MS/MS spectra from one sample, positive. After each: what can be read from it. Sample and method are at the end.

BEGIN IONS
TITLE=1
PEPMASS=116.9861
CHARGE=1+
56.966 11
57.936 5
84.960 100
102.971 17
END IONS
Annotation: Likely inorganic or metal-containing ion. (p = 0.80).

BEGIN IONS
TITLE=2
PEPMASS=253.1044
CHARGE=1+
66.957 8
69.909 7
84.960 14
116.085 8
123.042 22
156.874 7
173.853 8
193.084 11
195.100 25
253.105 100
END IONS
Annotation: Best ion formula, uncertain: C11H18NaO5+. The call may need more than this one scan.

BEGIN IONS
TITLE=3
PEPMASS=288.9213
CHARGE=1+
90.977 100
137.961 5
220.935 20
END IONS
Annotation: Likely inorganic or metal-containing ion. (p = 0.65).

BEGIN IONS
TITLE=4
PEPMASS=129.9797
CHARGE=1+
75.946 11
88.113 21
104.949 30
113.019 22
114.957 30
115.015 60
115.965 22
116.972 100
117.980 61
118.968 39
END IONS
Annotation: Likely inorganic or metal-containing ion. (p = 0.80).

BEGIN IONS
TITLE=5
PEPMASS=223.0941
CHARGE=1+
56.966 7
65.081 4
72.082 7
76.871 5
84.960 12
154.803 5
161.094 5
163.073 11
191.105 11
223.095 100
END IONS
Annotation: Best ion formula, uncertain: C10H16NaO4+. A better scan would help confirm this.

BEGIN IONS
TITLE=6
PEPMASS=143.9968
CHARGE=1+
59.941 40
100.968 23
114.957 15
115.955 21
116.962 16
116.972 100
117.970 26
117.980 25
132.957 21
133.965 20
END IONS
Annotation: Likely inorganic or metal-containing ion. (p = 0.80).

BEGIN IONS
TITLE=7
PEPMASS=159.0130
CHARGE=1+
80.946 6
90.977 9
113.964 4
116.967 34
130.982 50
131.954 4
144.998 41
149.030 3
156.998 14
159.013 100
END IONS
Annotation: Likely inorganic or metal-containing ion. (p = 0.80).

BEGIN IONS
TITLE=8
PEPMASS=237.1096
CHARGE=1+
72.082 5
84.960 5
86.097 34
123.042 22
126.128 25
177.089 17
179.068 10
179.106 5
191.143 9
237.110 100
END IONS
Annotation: Losses from the precursor: C2H4O2 to 177.089. Low-mass fragments fit 72.082 C4H10N+.

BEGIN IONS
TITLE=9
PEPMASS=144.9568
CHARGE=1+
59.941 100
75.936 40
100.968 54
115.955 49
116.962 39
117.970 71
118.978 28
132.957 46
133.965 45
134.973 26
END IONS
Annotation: Likely inorganic or metal-containing ion. (p = 0.80).

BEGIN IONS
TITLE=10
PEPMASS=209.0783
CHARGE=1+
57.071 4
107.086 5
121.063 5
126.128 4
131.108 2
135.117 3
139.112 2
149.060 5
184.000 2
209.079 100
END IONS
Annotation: Ion formula C9H14NaO4+; adduct and structure open. May be an in-source fragment.

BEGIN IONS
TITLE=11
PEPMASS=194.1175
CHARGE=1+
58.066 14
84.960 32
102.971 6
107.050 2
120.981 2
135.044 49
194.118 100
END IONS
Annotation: Tentatively (4-carboxyphenyl)methyl-trimethylazanium, C[N+](C)(C)Cc1ccc(C(=O)O)cc1 (C11H16NO2, [M]+). (p = 0.53).
Ranked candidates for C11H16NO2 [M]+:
- (4-carboxyphenyl)methyl-trimethylazanium, C[N+](C)(C)Cc1ccc(C(=O)O)cc1: 0.53
- (3-carboxyphenyl)methyl-trimethylazanium, C[N+](C)(C)Cc1cccc(C(=O)O)c1: 0.05
- not listed: 0.42
Annotated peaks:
- 194.118: C11H16NO2+ (precursor)
- 135.044: C8H7O2+ loss of C3H9N
- 107.050: C7H7O+ loss of C4H9NO
- 58.066: C3H8N+ loss of C8H8O2

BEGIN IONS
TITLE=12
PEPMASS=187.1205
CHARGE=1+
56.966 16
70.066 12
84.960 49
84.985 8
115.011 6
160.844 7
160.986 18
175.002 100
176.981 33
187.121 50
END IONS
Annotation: Low-mass fragments fit 70.066 C4H8N+.

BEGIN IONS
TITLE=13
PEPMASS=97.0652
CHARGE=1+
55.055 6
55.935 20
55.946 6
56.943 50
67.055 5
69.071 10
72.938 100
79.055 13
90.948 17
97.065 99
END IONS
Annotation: Losses from the precursor: H2O to 79.055, CO to 69.071. Low-mass fragments fit 79.055 C6H7+.

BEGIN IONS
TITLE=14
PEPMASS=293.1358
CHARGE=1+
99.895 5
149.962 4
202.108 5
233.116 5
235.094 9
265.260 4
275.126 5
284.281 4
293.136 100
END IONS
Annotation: Best ion formula, uncertain: C14H22NaO5+.

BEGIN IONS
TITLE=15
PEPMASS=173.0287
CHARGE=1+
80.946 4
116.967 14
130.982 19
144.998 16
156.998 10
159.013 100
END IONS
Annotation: Probably not a sample metabolite as such: magnesium adduct ion, MgC4H6N4ONa+. (p = 0.83).

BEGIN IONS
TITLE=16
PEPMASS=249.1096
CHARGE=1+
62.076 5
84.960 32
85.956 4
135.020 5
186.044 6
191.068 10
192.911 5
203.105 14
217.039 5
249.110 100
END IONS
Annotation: Ion formula C12H18NaO4+; adduct and structure open. Another ion of the same compound would help confirm this.

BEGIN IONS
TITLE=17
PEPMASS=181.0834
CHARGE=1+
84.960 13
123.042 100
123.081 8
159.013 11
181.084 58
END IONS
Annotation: Best ion formula, uncertain: C8H14NaO3+. (p = 0.87).
Ranked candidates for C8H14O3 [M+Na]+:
- 1-hydroxypropyl 2-methylbut-2-enoate, CC=C(C)C(=O)OC(O)CC: 0.27
- 4-hydroxy-4-methylheptane-2,6-dione, CC(=O)CC(C)(O)CC(C)=O: 0.09
- 1-hydroxypropyl 3-methylbut-2-enoate, CCC(O)OC(=O)C=C(C)C: 0.07
- 6-hydroxy-6-methylheptane-2,4-dione, CC(=O)CC(=O)CC(C)(C)O: 0.06
- not listed: 0.51
Annotated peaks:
- 181.084: C8H14NaO3+ (precursor)
- 123.081: C8H11O+ loss of H3NaO2
- 123.042: C5H8NaO2+ loss of C3H6O

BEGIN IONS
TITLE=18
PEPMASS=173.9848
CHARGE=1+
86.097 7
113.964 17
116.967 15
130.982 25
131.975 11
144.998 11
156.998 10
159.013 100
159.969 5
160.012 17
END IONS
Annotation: Likely inorganic or metal-containing ion. (p = 0.80).

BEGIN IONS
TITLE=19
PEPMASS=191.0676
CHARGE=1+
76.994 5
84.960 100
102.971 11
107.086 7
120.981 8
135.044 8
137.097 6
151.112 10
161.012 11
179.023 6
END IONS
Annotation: Ion formula C9H12NaO3+; adduct and structure open. Another ion of the same compound would help confirm this. Some main peaks are unassigned, so the spectrum may be mixed.

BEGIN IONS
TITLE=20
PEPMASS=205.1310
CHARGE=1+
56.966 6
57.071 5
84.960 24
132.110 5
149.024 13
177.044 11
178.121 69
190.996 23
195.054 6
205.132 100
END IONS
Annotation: Best ion formula, uncertain: C10H18N2NaO+.

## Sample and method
Acquired on: Q Exactive
Preparation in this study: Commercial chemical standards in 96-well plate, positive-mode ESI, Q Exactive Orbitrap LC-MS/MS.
Sample: method: positive ESI, Q Exactive Orbitrap; material: GLUCONOLACTONE; run type: standard
Project: MSMS-Chooser - GNPS00005
